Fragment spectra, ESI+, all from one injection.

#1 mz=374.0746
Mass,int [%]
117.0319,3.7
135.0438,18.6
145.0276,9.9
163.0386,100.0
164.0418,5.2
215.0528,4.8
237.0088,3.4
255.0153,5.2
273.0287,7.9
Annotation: Candidate ion formulas, none certain: C13H17N3O8P+ (score 0.60, explains 90%); C14H17ClN3O7+ (score 0.12, explains 90%). The first would be C13H16N3O8P as [M+H]+. Assuming C13H17N3O8P+: peaks explained: 255.0153 C9H8N2O5P+, 163.0386 C9H7O3+, 145.0276 C9H5O2+, 135.0438 C8H7O2+. RT 2.2 min.

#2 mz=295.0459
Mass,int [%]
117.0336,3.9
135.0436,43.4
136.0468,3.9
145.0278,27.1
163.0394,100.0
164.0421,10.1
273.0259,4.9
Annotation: Ion formula C13H11O8+; adduct and structure open. Class: Cinnamic acids and derivatives. Estimated probability 1.00. RT 3.7 min.
Ranked candidates: caftaric acid, O=C(C=Cc1ccc(O)c(O)c1)OC(C(=O)O)C(O)C(=O)O as [M+H-H2O]+ 30%; O=C(O)C=C(OC(=O)C=Cc1ccc(O)c(O)c1)C(=O)O as [M+H]+ (in silico) 8%; none of these 62%
Annotated peaks: 163.0394 C9H7O3+; 145.0278 C9H5O2+; 135.0436 C8H7O2+

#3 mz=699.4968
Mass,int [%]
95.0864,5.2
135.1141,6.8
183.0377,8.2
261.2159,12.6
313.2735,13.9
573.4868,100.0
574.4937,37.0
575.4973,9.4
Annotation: Tentatively CCC=CCC=CCC=CCCCCCCCC(=O)OC(COC(=O)CCCCCCCCCCCCCCC)COP(=O)(O)OCC or a related isomer (C39H71O8P, [M+H]+). Class: Glycerophospholipids. Estimated probability 0.67. RT 8.7 min.
Ranked candidates for C39H71O8P [M+H]+: CCC=CCC=CCC=CCCCCCCCC(=O)OC(COC(=O)CCCCCCCCCCCCCCC)COP(=O)(O)OCC 67%; CCC=CCC=CCC=CCCCCCCCC(=O)OCC(COP(=O)(O)OCC)OC(=O)CCCCCCCCCCCCCCC (in silico) 4%; none of these 29%
Annotated peaks: 574.4937 C37H66O4+•; 573.4868 C37H65O4+; 313.2735 C19H37O3+; 95.0864 C7H11+

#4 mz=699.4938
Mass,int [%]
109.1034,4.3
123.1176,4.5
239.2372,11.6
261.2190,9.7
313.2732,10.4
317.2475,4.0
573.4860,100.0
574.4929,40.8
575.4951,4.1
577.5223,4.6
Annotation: Tentatively CCC=CCC=CCC=CCCCCCCCC(=O)OC(COC(=O)CCCCCCCCCCCCCCC)COP(=O)(O)OCC or a related isomer (C39H71O8P, [M+H]+). Class: Glycerophospholipids. Estimated probability 0.67. RT 8.7 min.
Ranked candidates for C39H71O8P [M+H]+: CCC=CCC=CCC=CCCCCCCCC(=O)OC(COC(=O)CCCCCCCCCCCCCCC)COP(=O)(O)OCC 67%; CCC=CCC=CCC=CCCCCCCCC(=O)OCC(COP(=O)(O)OCC)OC(=O)CCCCCCCCCCCCCCC (in silico) 4%; none of these 29%
Annotated peaks: 577.5223 C37H69O4+; 574.4929 C37H66O4+•; 573.4860 C37H65O4+; 317.2475 C21H33O2+; 313.2732 C19H37O3+; 261.2190 C18H29O+; 239.2372 C16H31O+; 123.1176 C9H15+

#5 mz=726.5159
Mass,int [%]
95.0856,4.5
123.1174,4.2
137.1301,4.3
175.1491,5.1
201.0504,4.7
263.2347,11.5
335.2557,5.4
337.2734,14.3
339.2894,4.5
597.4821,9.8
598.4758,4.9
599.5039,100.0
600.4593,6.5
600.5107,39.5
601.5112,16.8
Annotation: Tentative composition C41H74O8P+. The selected precursor is its M+1 isotope peak. Estimated probability 0.50. RT 9.0 min.

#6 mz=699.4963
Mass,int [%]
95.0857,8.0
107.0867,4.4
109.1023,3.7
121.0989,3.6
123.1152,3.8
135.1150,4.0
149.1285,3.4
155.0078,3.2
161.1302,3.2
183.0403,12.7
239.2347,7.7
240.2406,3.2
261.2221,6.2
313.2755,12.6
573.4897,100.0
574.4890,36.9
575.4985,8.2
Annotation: Tentatively CCC=CCC=CCC=CCCCCCCCC(=O)OC(COC(=O)CCCCCCCCCCCCCCC)COP(=O)(O)OCC or a related isomer (C39H71O8P, [M+H]+). Class: Glycerophospholipids. Estimated probability 0.68. RT 9.2 min.
Ranked candidates for C39H71O8P [M+H]+: CCC=CCC=CCC=CCCCCCCCC(=O)OC(COC(=O)CCCCCCCCCCCCCCC)COP(=O)(O)OCC 68%; CCC=CCC=CCC=CCCCCCCCC(=O)OCC(COP(=O)(O)OCC)OC(=O)CCCCCCCCCCCCCCC (in silico) 4%; none of these 28%
Annotated peaks: 575.4985 C37H67O4+; 573.4897 C37H65O4+; 313.2755 C19H37O3+; 261.2221 C18H29O+; 183.0403 C5H12O5P+; 95.0857 C7H11+

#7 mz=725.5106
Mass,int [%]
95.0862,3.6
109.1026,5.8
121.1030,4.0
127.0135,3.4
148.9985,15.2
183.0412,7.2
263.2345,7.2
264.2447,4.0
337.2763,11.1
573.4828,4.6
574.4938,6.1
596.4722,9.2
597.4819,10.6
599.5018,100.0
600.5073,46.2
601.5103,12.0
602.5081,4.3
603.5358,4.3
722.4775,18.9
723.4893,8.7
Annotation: Tentatively CCCCCC=CCC=CCCCCCCCC(=O)OCC(COP(=O)(O)OCC)OC(=O)CCCCCCCC=CCC=CCCCCC or a related isomer (C41H73O8P, [M+H]+). Class: Glycerophospholipids. Estimated probability 0.52. RT 9.3 min.
Ranked candidates for C41H73O8P [M+H]+: CCCCCC=CCC=CCCCCCCCC(=O)OCC(COP(=O)(O)OCC)OC(=O)CCCCCCCC=CCC=CCCCCC 52%; CCC=CCC=CCC=CCCCCCCCCCC(=O)OC(COC(=O)CCCCCCCC=CCCCCCC)COP(=O)(O)OCC 7%; CCCCC=CCC=CCCCCCCCC(=O)OCC(COP(=O)(O)OCC)OC(=O)CCCCCCCC=CCC=CCCCCCC 3%; none of these 38%
Annotated peaks: 603.5358 C39H71O4+; 599.5018 C39H67O4+; 573.4828 C37H65O4+; 263.2345 C18H31O+; 183.0412 C5H12O5P+; 148.9985 C4H6O4P+

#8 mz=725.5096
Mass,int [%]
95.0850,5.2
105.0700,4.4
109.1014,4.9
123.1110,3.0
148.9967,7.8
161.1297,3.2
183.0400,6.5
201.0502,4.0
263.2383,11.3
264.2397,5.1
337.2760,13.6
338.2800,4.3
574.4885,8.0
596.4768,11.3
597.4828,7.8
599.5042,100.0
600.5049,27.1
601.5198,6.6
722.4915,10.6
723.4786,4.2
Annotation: C41H74O8P+; most likely C41H73O8P as [M+H]+. No structure assigned. Estimated probability 0.95. RT 9.3 min.
Ranked candidates for C41H73O8P [M+H]+: CCCCCC=CCC=CCCCCCCCC(=O)OCC(COP(=O)(O)OCC)OC(=O)CCCCCCCC=CCC=CCCCCC 30%; CCC=CCC=CCC=CCCCCCCCCCC(=O)OC(COC(=O)CCCCCCCC=CCCCCCC)COP(=O)(O)OCC 9%; none of these 61%
Annotated peaks: 601.5198 C39H69O4+; 599.5042 C39H67O4+; 263.2383 C18H31O+; 109.1014 C8H13+; 105.0700 C8H9+; 95.0850 C7H11+

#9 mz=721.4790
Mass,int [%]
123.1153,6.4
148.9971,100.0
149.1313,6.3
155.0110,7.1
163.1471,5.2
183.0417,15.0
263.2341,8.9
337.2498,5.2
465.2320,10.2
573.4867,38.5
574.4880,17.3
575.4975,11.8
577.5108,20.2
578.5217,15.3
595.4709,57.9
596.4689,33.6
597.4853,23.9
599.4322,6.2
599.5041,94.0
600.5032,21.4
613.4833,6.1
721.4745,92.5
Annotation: [M+Na]+ of C39H71O8P; probably CCC=CCC=CCC=CCCCCCCCC(=O)OC(COC(=O)CCCCCCCCCCCCCCC)COP(=O)(O)OCC or a near isomer. Class: Glycerophospholipids. Estimated probability 0.90. RT 9.5 min.
Ranked candidates for C39H71O8P [M+Na]+: CCC=CCC=CCC=CCCCCCCCC(=O)OC(COC(=O)CCCCCCCCCCCCCCC)COP(=O)(O)OCC 43%; CCCC=CCC=CCCCCCCCC(=O)OC(COC(=O)CCCCCCCC=CCCCCCCCC)COP(=O)(O)OCC 4%; CCC=CCC=CCC=CCCCCCCCCCC(=O)OC(COC(=O)CCCCCCCCCCCCC)COP(=O)(O)OCC 3%; none of these 50%
Annotated peaks: 721.4745 C39H71NaO8P+ (precursor); 599.5041 C37H68NaO4+; 597.4853 C37H66NaO4+; 263.2341 C16H32NaO+; 163.1471 C12H19+; 149.1313 C11H17+; 148.9971 C2H7NaO4P+

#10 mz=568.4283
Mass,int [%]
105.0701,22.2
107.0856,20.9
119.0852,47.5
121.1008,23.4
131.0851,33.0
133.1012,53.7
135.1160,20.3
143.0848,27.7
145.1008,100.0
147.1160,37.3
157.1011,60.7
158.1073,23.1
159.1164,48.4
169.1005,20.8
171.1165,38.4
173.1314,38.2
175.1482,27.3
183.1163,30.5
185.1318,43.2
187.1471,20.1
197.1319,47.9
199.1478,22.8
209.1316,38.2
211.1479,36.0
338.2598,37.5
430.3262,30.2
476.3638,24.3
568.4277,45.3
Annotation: By mass alone: 171.1165 C13H15+, 169.1005 C13H13+, 159.1164 C12H15+, 157.1011 C12H13+, 147.1160 C11H15+, 145.1008 C11H13+, 143.0848 C11H11+, 135.1160 C10H15+, 133.1012 C10H13+, 131.0851 C10H11+, 121.1008 C9H13+, 119.0852 C9H11+, 107.0856 C8H11+, 105.0701 C8H9+. RT 9.7 min.

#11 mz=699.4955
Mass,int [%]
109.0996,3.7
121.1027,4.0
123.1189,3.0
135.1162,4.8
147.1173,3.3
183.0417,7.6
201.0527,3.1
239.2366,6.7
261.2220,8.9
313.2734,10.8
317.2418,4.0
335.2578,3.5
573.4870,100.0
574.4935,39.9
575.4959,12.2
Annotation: Tentatively CCC=CCC=CCC=CCCCCCCCC(=O)OC(COC(=O)CCCCCCCCCCCCCCC)COP(=O)(O)OCC or a related isomer (C39H71O8P, [M+H]+). Class: Glycerophospholipids. Estimated probability 0.68. RT 9.7 min.
Ranked candidates for C39H71O8P [M+H]+: CCC=CCC=CCC=CCCCCCCCC(=O)OC(COC(=O)CCCCCCCCCCCCCCC)COP(=O)(O)OCC 68%; CCC=CCC=CCC=CCCCCCCCC(=O)OCC(COP(=O)(O)OCC)OC(=O)CCCCCCCCCCCCCCC (in silico) 4%; none of these 28%
Annotated peaks: 574.4935 C37H66O4+•; 573.4870 C37H65O4+; 313.2734 C19H37O3+; 261.2220 C18H29O+; 239.2366 C16H31O+; 183.0417 C5H12O5P+; 135.1162 C10H15+

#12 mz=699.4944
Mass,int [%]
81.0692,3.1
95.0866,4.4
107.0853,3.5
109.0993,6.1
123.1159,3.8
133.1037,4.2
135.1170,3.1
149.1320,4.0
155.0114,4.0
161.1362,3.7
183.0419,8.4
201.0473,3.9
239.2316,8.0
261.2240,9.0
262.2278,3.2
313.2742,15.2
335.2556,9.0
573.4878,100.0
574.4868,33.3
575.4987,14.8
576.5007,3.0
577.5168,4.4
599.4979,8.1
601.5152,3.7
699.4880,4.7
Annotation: Tentatively CCC=CCC=CCC=CCCCCCCCC(=O)OC(COC(=O)CCCCCCCCCCCCCCC)COP(=O)(O)OCC or a related isomer (C39H71O8P, [M+H]+). Class: Glycerophospholipids. Estimated probability 0.68. RT 10.2 min.
Ranked candidates for C39H71O8P [M+H]+: CCC=CCC=CCC=CCCCCCCCC(=O)OC(COC(=O)CCCCCCCCCCCCCCC)COP(=O)(O)OCC 68%; CCC=CCC=CCC=CCCCCCCCC(=O)OCC(COP(=O)(O)OCC)OC(=O)CCCCCCCCCCCCCCC (in silico) 4%; none of these 28%
Annotated peaks: 699.4880 C39H72O8P+ (precursor); 599.4979 C39H67O4+ (H5O4P lost); 577.5168 C37H69O4+; 575.4987 C37H67O4+; 573.4878 C37H65O4+; 335.2556 C21H35O3+; 313.2742 C19H37O3+; 183.0419 C5H12O5P+; 149.1320 C11H17+

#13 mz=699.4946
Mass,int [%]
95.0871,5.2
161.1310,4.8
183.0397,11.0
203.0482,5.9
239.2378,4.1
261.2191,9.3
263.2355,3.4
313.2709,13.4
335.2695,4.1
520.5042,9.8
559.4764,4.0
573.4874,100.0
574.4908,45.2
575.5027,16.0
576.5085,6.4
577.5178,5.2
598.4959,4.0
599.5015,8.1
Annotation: Tentatively CCC=CCC=CCC=CCCCCCCCC(=O)OC(COC(=O)CCCCCCCCCCCCCCC)COP(=O)(O)OCC or a related isomer (C39H71O8P, [M+H]+). Class: Glycerophospholipids. Estimated probability 0.66. RT 10.3 min.
Ranked candidates for C39H71O8P [M+H]+: CCC=CCC=CCC=CCCCCCCCC(=O)OC(COC(=O)CCCCCCCCCCCCCCC)COP(=O)(O)OCC 66%; CCC=CCC=CCC=CCCCCCCCC(=O)OCC(COP(=O)(O)OCC)OC(=O)CCCCCCCCCCCCCCC (in silico) 4%; none of these 30%
Annotated peaks: 599.5015 C39H67O4+ (H5O4P lost); 577.5178 C37H69O4+; 575.5027 C37H67O4+; 573.4874 C37H65O4+; 335.2695 C18H40O3P+; 313.2709 C19H37O3+; 261.2191 C18H29O+; 239.2378 C16H31O+

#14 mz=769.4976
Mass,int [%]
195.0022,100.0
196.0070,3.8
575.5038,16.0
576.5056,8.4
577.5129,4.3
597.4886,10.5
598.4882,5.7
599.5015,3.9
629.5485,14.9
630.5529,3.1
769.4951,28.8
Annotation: C40H75NaO10P+; most likely C40H75O10P as [M+Na]+. No structure assigned. Class: Glycerophospholipids. Estimated probability 0.83. RT 10.3 min.
Annotated peaks: 769.4951 C40H75NaO10P+ (precursor); 629.5485 C39H74NaO4+; 195.0022 C3H9NaO6P+

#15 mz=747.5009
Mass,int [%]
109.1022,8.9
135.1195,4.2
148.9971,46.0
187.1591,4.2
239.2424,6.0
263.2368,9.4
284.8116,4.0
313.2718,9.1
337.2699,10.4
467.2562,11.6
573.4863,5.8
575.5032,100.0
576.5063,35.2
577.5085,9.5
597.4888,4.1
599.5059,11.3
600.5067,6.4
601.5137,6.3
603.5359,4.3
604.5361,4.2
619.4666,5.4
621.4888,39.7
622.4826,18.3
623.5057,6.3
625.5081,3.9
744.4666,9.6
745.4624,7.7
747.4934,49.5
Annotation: Tentatively CCCCCC=CCC=CCCCCCCCC(=O)OCC(COP(=O)(O)OCC)OC(=O)CCCCCCCC=CCC=CCCCCC or a related isomer (C41H73O8P, [M+Na]+). Estimated probability 0.52. RT 10.3 min.
Ranked candidates for C41H73O8P [M+Na]+: CCCCCC=CCC=CCCCCCCCC(=O)OCC(COP(=O)(O)OCC)OC(=O)CCCCCCCC=CCC=CCCCCC 52%; none of these 48%
Annotated peaks: 747.4934 C41H73NaO8P+ (precursor); 603.5359 C39H71O4+; 599.5059 C39H67O4+; 467.2562 C25H40O6P+; 337.2699 C19H38NaO3+; 313.2718 C19H37O3+; 263.2368 C18H31O+; 148.9971 C2H7NaO4P+

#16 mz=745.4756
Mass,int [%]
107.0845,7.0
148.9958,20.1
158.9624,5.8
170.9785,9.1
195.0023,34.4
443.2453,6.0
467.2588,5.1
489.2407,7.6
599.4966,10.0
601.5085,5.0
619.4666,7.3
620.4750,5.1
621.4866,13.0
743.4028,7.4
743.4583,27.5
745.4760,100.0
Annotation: Tentative composition C41H71NaO8P+. This scan alone may not settle the call. RT 11.6 min.

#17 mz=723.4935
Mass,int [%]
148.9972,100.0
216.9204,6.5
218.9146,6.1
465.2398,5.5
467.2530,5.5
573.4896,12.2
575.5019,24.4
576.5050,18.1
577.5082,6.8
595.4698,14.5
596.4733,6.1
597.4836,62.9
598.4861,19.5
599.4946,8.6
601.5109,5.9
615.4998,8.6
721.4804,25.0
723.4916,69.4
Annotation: Tentatively CCCCCC=CCC=CCCCCCCCC(=O)OCC(COP(=O)(O)OCC)OC(=O)CCCCCCCCCCCCCCC or a related isomer (C39H73O8P, [M+Na]+). Class: Glycerophospholipids. Estimated probability 0.53. RT 11.7 min.
Ranked candidates for C39H73O8P [M+Na]+: 1-palmitoyl-2-linoleoyl-glycero-3-phosphoethanol, CCCCCC=CCC=CCCCCCCCC(=O)OC(COC(=O)CCCCCCCCCCCCCCC)COP(=O)(O)OCC 30%; CCCCCC=CCC=CCCCCCCCC(=O)OCC(COP(=O)(O)OCC)OC(=O)CCCCCCCCCCCCCCC 20%; CCCCCC=CCC=CCCCCCCCC(=O)OC(COC(=O)C(C)CCCCCCCCCCCCC)COP(=O)(O)OCC 4%; none of these 46%
Annotated peaks: 723.4916 C39H73NaO8P+ (precursor); 615.4998 C39H67O5+; 573.4896 C37H65O4+; 467.2530 C23H41NaO6P+; 465.2398 C23H39NaO6P+; 148.9972 C2H7NaO4P+

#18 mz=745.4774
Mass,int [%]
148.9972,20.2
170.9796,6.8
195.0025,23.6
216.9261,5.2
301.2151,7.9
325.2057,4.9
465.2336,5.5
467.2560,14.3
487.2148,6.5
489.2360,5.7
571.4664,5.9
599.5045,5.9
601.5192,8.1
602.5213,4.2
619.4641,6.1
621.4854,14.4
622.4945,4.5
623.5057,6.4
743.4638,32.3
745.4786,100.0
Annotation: C41H71NaO8P+; most likely C41H71O8P as [M+Na]+. No structure assigned. Class: Glycerophospholipids. This scan alone may not settle the call. Estimated probability 0.86. RT 11.7 min.
Ranked candidates for C41H71O8P [M+Na]+: CCC=CCC=CCC=CCCCCCCCC(=O)OC(COC(=O)CCCCCCCC=CCC=CCCCCC)COP(=O)(O)OCC 30%; none of these 70%
Annotated peaks: 745.4786 C41H71NaO8P+ (precursor); 622.4945 C39H67NaO4+•; 621.4854 C39H66NaO4+; 599.5045 C39H67O4+; 489.2360 C25H39NaO6P+; 465.2336 C23H39NaO6P+; 195.0025 C3H9NaO6P+; 148.9972 C2H7NaO4P+

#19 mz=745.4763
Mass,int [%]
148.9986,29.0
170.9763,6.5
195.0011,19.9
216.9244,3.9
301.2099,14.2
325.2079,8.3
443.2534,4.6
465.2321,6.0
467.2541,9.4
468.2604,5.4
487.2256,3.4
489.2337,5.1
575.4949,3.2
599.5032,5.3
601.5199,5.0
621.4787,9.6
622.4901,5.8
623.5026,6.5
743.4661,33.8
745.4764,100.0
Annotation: C41H71NaO8P+; most likely C41H71O8P as [M+Na]+. No structure assigned. Class: Glycerophospholipids. This scan alone may not settle the call. Estimated probability 0.85. RT 11.7 min.
Ranked candidates for C41H71O8P [M+Na]+: CCC=CCC=CCC=CCCCCCCCC(=O)OC(COC(=O)CCCCCCCC=CCC=CCCCCC)COP(=O)(O)OCC 30%; none of these 70%
Annotated peaks: 745.4764 C41H71NaO8P+ (precursor); 623.5026 C39H68NaO4+; 622.4901 C39H67NaO4+•; 489.2337 C25H39NaO6P+; 195.0011 C3H9NaO6P+

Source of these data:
Source given for the study: food metagenome
Mass spectrometer: maXis
Preparation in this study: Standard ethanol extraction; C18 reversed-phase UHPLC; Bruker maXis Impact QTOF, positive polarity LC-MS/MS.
Study design: Untargeted LC-MS/MS metabolomics of a wide range of fruit, vegetable and other plant foods extracted with ethanol, as part of the Global FoodOmics project. Runs are single food items, with solvent blanks and standard mixes; no treatment comparison is intended.
Material: LEAF lettuce
Method: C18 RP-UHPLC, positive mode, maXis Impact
Extract: ethanol
Title: GFOP - Food - Plate20 fruit/veg
